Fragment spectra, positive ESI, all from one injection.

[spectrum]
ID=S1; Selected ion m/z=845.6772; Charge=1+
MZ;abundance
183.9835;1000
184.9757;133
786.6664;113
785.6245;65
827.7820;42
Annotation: Ion formula probably C48H95NO8P+. What was isolated is the M+1 isotope of that ion. tR 64.2 min.

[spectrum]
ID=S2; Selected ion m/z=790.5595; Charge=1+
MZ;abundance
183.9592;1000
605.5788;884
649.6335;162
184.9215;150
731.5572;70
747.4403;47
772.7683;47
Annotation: Ion formula probably C42H81NO10P+. This scan alone may not settle the call. Much of the strong signal is not assigned to this ion. tR 64.3 min.

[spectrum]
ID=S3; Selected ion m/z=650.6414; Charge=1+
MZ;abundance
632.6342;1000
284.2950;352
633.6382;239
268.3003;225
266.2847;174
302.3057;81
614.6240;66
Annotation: Tentatively the lipid Cer 42:1;O2 (C42H83NO3, [M+H]+). tR 64.3 min.
Assigned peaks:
  266.2847: C18H36N+
  268.3003: C18H38N+
  284.2950: C18H38NO+
  302.3057: C18H40NO2+
  614.6240: C42H80NO+ (loss of 2 H2O)
  632.6342: C42H82NO2+ (loss of H2O)

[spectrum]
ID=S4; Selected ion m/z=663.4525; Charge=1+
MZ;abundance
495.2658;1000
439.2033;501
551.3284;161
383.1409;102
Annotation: [M+H]+ of C42H63O4P; probably Tris(2,4-di-tert-butylphenyl)phosphate, CC(C)(C)c1ccc(OP(=O)(Oc2ccc(C(C)(C)C)cc2C(C)(C)C)Oc2ccc(C(C)(C)C)cc2C(C)(C)C)c(C(C)(C)C)c1 or a near isomer. Likely class: Organic phosphoric acids and derivatives. tR 64.4 min.
Candidates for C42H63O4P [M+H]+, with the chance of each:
  43% Tris(2,4-di-tert-butylphenyl)phosphate, CC(C)(C)c1ccc(OP(=O)(Oc2ccc(C(C)(C)C)cc2C(C)(C)C)Oc2ccc(C(C)(C)C)cc2C(C)(C)C)c(C(C)(C)C)c1
  3% tris(3,5-ditert-butylphenyl) phosphate, CC(C)(C)c1cc(OP(=O)(Oc2cc(C(C)(C)C)cc(C(C)(C)C)c2)Oc2cc(C(C)(C)C)cc(C(C)(C)C)c2)cc(C(C)(C)C)c1
  54% none of these
Assigned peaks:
  383.1409: C22H24O4P+
  439.2033: C26H32O4P+
  495.2658: C30H40O4P+
  551.3284: C34H48O4P+

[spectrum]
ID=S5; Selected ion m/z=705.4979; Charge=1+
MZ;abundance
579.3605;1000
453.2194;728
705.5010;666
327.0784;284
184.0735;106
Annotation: Ion formula probably C45H70O4P+. tR 64.5 min.
Candidates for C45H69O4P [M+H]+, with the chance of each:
  9% tris(2-nonylphenyl) phosphate, CCCCCCCCCc1ccccc1OP(=O)(Oc1ccccc1CCCCCCCCC)Oc1ccccc1CCCCCCCCC
  7% tris[2-(7-methyloctyl)phenyl] phosphate, CC(C)CCCCCCc1ccccc1OP(=O)(Oc1ccccc1CCCCCCC(C)C)Oc1ccccc1CCCCCCC(C)C
  7% tris(4-nonylphenyl) phosphate, CCCCCCCCCc1ccc(OP(=O)(Oc2ccc(CCCCCCCCC)cc2)Oc2ccc(CCCCCCCCC)cc2)cc1
  4% CCCCCCC(C)(C)c1ccc(OP(=O)(Oc2ccc(C(C)(C)CCCCCC)cc2)Oc2ccc(C(C)(C)CCCCCC)cc2)cc1 (in silico)
  73% none of these
Assigned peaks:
  327.0784: C18H16O4P+
  453.2194: C27H34O4P+
  579.3605: C36H52O4P+
  705.5010: precursor

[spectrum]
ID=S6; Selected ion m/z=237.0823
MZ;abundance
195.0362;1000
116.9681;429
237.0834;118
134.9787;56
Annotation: Likely calcium adduct ion: CaC8H21O3S+. tR 64.5 min.

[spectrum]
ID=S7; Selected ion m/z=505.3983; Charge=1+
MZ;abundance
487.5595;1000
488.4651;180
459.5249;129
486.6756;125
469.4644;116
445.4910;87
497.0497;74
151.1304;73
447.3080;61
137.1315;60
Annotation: Ion formula probably C30H53N2O4+. This scan alone may not settle the call. tR 64.7 min.

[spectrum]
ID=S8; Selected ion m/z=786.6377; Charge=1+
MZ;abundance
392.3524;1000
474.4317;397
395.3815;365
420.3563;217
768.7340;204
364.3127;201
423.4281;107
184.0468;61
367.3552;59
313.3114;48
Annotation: Tentatively the lipid PE O-40:2 (C45H88NO7P, [M+H]+). This scan alone may not settle the call. tR 64.7 min.
Assigned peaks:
  313.3114: C20H41O2+
  392.3524: C25H46NO2+
  474.4317: C31H56NO2+

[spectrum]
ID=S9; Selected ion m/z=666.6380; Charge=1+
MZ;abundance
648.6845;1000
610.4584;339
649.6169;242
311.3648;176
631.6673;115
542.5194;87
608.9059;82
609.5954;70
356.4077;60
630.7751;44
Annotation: Ion formula probably C42H84NO4+. Much of the strong signal is not assigned to this ion. tR 64.7 min.

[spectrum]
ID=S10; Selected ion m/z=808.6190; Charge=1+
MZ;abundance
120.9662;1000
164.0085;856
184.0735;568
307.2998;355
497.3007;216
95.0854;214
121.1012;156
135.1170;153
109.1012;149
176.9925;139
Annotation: Ion formula probably C47H87NO7P+. tR 64.9 min.
Assigned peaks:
  95.0854: C7H11+
  109.1012: C8H13+
  121.1012: C9H13+
  135.1170: C10H15+
  184.0735: C5H15NO4P+
  307.2998: C21H39O+
  497.3007: C27H46O6P+

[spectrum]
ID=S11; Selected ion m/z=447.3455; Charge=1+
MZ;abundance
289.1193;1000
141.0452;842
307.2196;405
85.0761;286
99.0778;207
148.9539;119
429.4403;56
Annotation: Ion formula probably C28H47O4+. This scan alone may not settle the call. Much of the strong signal is not assigned to this ion. tR 65.0 min.

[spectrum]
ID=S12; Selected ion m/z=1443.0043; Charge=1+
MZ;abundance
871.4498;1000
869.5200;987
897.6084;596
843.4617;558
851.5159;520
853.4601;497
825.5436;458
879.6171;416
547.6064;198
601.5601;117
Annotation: Ion formula probably C79H146NO17P2+. This scan alone may not settle the call. Much of the strong signal is not assigned to this ion. tR 65.1 min.

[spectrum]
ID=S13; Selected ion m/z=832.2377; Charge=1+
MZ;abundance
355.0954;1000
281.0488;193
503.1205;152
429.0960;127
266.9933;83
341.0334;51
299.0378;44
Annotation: Likely siloxane background ion. This scan alone may not settle the call. tR 65.1 min.

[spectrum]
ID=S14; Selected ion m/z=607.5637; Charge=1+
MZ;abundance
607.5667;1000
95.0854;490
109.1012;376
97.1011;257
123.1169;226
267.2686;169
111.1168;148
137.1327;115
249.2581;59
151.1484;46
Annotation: The ion is C39H75O4+. Likely class: Glycerolipids. tR 65.1 min.
Assigned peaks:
  95.0854: C7H11+
  97.1011: C7H13+
  109.1012: C8H13+
  111.1168: C8H15+
  123.1169: C9H15+
  137.1327: C10H17+
  151.1484: C11H19+
  249.2581: C18H33+
  267.2686: C18H35O+
  607.5667: precursor

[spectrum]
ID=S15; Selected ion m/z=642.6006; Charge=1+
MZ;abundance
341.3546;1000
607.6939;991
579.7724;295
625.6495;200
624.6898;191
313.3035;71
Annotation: Ion formula probably C39H80NO5+. tR 65.1 min.

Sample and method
Sample origin: Homo sapiens
Acquired on: LTQ Orbitrap Velos
This injection: time: 0 hours; method: lipidomics, positive mode; treatment: MERS-CoV delta16 mutant infection; material: Calu-3 2B4 cells
Study: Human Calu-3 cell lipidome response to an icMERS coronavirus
